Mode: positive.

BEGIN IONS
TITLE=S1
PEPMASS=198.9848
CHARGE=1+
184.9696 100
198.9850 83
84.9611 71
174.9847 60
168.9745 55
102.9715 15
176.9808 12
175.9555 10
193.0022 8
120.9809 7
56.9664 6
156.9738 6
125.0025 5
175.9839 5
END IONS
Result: Likely inorganic or metal-containing ion. RT = 0.3 min

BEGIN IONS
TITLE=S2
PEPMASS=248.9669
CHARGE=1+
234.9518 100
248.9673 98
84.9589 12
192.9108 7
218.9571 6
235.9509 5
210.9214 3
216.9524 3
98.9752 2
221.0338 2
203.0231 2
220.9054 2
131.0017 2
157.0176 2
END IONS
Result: Likely inorganic or metal-containing ion. RT = 0.3 min

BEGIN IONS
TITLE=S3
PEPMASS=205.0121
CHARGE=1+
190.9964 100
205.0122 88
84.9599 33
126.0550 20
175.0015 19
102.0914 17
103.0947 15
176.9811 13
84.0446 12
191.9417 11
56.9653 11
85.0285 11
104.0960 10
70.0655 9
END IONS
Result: Precursor loses C2H4 to 176.9811, CH2O to 175.0015. Small ions: 126.0550 C6H8NO2+, 85.0285 C4H5O2+. RT = 0.3 min

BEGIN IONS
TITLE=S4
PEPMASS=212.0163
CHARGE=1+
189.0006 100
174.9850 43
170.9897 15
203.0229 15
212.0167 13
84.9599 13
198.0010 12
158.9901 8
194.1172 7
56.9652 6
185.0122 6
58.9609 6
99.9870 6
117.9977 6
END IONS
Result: Reads as calcium adduct ion (CaC6H10N3OS+). RT = 0.4 min

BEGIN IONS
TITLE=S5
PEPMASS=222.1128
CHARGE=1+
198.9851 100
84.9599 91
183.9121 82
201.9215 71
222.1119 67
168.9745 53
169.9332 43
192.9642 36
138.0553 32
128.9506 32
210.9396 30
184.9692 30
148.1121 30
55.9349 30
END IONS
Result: Tentative composition C12H16NO3+. Some main peaks are unassigned, so the spectrum may be mixed. RT = 0.4 min

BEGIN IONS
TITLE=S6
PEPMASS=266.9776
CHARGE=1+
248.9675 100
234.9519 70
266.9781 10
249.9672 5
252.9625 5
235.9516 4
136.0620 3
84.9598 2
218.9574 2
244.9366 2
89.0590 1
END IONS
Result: Likely inorganic or metal-containing ion. RT = 0.4 min

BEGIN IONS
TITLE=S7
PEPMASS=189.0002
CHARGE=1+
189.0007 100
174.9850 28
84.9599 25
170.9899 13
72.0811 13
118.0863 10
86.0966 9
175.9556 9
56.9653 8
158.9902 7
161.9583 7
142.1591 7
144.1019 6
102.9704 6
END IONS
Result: Reads as calcium adduct ion (CaC4H9N2O2S+). RT = 0.4 min

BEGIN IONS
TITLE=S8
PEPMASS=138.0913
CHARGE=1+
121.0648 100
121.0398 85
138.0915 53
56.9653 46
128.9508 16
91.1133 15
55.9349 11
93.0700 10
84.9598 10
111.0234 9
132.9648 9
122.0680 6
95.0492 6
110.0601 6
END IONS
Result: Composition C8H12NO+; not identified further. Some main peaks are unassigned, so the spectrum may be mixed. RT = 0.4 min

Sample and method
Instrument: Q Exactive
Study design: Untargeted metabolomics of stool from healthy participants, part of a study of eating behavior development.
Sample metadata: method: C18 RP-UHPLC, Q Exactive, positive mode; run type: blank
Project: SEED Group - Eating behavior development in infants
